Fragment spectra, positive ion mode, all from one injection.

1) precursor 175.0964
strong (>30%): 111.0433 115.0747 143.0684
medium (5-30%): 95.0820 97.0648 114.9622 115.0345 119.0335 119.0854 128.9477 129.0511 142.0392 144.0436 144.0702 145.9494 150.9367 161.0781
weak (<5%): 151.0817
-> The ion is C8H15O4+. A better scan would help confirm this. Much of the strong signal is not assigned to this ion. Elutes at 3.9 min.

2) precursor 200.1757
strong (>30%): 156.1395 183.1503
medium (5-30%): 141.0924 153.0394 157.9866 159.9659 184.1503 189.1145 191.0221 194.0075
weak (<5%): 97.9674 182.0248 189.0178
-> The ion is C10H22N3O+. A better scan would help confirm this. Elutes at 3.8 min.

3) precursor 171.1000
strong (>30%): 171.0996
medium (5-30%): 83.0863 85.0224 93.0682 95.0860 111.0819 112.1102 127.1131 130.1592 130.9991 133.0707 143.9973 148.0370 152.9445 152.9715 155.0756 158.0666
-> Best ion formula, uncertain: C7H16NaO3+. This ion alone may not settle the call. Elutes at 3.6 min.

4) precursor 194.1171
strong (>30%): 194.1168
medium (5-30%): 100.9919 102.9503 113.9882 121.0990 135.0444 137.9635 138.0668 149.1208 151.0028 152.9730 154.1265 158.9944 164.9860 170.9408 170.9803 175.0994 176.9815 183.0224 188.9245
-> Best ion formula, uncertain: C11H16NO2+. A better scan would help confirm this. Elutes at 4.3 min.

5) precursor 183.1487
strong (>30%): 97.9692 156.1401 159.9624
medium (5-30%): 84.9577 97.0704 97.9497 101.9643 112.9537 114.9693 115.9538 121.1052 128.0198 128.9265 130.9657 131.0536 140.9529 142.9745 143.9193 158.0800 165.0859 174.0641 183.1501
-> The ion is C10H19N2O+. A better scan would help confirm this. Much of the strong signal is not assigned to this ion. Elutes at 4.7 min.

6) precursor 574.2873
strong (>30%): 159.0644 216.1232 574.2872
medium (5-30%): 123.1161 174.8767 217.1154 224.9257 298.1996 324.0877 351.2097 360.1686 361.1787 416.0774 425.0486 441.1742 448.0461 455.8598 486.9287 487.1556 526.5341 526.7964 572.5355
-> Fragments with one fitting formula: 123.1161 C9H15+. Formula: undetermined. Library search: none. Elutes at 4.2 min.

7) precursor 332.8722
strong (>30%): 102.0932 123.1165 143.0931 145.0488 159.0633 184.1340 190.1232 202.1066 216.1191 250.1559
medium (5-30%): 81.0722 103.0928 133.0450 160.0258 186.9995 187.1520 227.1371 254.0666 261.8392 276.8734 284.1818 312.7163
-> Fragments with one fitting formula: 123.1165 C9H15+. Formula: undetermined. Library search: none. Elutes at 3.5 min.

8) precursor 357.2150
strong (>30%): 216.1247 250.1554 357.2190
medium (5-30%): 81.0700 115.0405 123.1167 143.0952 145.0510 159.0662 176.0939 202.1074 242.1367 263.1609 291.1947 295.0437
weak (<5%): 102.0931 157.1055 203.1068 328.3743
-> Fragments with one fitting formula: 123.1167 C9H15+, 81.0700 C6H9+. Formula: undetermined. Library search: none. Elutes at 3.5 min.

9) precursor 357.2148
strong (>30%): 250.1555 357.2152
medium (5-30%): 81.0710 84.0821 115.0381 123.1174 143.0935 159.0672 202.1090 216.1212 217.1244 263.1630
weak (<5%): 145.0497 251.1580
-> Fragments with one fitting formula: 123.1174 C9H15+, 115.0381 C5H7O3+. Formula: undetermined. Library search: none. Elutes at 3.5 min.

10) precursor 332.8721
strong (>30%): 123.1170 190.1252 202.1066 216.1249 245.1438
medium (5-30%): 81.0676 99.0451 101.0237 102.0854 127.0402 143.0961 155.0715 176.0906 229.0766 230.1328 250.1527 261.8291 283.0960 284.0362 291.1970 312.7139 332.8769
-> Fragments with one fitting formula: 123.1170 C9H15+, 101.0237 C4H5O3+. Formula: undetermined. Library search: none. Elutes at 3.6 min.

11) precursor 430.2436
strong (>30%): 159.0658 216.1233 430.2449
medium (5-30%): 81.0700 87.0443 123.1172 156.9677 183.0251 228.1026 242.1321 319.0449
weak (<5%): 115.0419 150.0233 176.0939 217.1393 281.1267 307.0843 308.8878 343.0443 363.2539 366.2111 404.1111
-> Best ion formula, uncertain: C21H36NO8+. Confidence 0.62. Elutes at 3.4 min.
Fragment ions: 81.0700 C6H9+; 87.0443 C4H7O2+; 123.1172 C9H15+; 159.0658 C7H11O4+; 216.1233 C10H18NO4+; 228.1026 C14H14NO2+; 366.2111 C16H32NO8+; 430.2449 C21H36NO8+ (precursor)

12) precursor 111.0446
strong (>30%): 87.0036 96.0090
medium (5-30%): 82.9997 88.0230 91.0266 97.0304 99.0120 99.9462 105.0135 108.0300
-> Best ion formula, uncertain: C6H7O2+. May be an in-source fragment. Much of the strong signal is not assigned to this ion. Elutes at 3.9 min.

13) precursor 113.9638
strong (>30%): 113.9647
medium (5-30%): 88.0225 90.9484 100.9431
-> Reads as iron adduct ion (FeC2H4NO+). A better scan would help confirm this. Confidence 0.94. Elutes at 4.6 min.

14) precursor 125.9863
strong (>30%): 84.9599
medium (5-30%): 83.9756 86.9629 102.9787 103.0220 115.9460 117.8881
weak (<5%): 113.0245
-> Likely inorganic or metal-containing ion. Confidence 0.65. Elutes at 3.7 min.

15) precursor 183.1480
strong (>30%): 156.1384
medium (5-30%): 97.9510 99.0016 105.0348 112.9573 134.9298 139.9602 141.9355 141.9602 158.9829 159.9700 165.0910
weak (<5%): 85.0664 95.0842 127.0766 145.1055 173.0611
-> C10H19N2O+; most likely C10H18N2O as [M+H]+. No structure assigned. A better scan would help confirm this. Confidence 0.89. Elutes at 4.2 min.
Fragment ions: 156.1384 C9H18NO+

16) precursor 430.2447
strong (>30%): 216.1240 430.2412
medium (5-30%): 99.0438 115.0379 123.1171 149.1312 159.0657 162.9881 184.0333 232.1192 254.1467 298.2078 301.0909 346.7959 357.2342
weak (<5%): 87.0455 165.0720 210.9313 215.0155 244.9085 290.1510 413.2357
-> Best ion formula, uncertain: C21H36NO8+. A better scan would help confirm this. Confidence 0.73. Elutes at 3.3 min.
Fragment ions: 99.0438 C5H7O2+; 123.1171 C9H15+; 159.0657 C7H11O4+; 162.9881 C4H3O7+; 216.1240 C10H18NO4+; 301.0909 C13H17O8+; 430.2412 C21H36NO8+ (precursor)

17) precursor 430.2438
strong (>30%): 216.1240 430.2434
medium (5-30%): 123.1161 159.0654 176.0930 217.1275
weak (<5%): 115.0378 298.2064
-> The ion is C21H36NO8+. A better scan would help confirm this. Confidence 0.92. Elutes at 3.5 min.
Fragment ions: 123.1161 C9H15+; 159.0654 C7H11O4+; 216.1240 C10H18NO4+; 430.2434 C21H36NO8+ (precursor)

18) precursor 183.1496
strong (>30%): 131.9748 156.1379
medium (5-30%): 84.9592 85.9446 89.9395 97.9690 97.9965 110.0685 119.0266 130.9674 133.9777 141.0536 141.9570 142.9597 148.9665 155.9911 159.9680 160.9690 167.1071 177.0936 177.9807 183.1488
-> Best ion formula, uncertain: C10H19N2O+. Much of the strong signal is not assigned to this ion. Elutes at 3.8 min.

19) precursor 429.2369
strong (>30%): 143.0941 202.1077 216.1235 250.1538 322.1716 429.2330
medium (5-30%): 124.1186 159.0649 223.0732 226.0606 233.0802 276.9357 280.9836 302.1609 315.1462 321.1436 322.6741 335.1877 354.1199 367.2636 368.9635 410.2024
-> Formula: undetermined. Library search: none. Elutes at 4.1 min.

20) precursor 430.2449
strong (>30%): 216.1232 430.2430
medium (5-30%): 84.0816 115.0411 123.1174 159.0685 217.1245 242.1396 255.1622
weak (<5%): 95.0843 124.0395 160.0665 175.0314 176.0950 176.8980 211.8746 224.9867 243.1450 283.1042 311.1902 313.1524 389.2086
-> Best ion formula, uncertain: C21H36NO8+. A better scan would help confirm this. Confidence 0.68. Elutes at 3.4 min.
Fragment ions: 84.0816 C5H10N+; 115.0411 C8H5N+•; 123.1174 C9H15+; 124.0395 C6H6NO2+; 159.0685 C10H9NO+•; 216.1232 C10H18NO4+; 242.1396 C12H20NO4+; 430.2430 C21H36NO8+ (precursor)

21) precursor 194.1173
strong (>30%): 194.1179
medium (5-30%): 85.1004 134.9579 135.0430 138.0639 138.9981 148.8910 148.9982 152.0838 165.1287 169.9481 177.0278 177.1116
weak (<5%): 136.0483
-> Best ion formula, uncertain: C11H16NO2+. Elutes at 4.4 min.

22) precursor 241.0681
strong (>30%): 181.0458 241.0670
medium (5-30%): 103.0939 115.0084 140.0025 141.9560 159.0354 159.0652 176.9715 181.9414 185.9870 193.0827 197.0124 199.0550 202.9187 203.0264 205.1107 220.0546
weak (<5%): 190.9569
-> Best ion formula, uncertain: C9H14NaO6+. Elutes at 3.4 min.

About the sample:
Mass spectrometer: maXis 4G
Run type: blank
Project: Nobel twin study blood plasma
Tags: blood, serum, twins, NAFLD, Cirrhosis
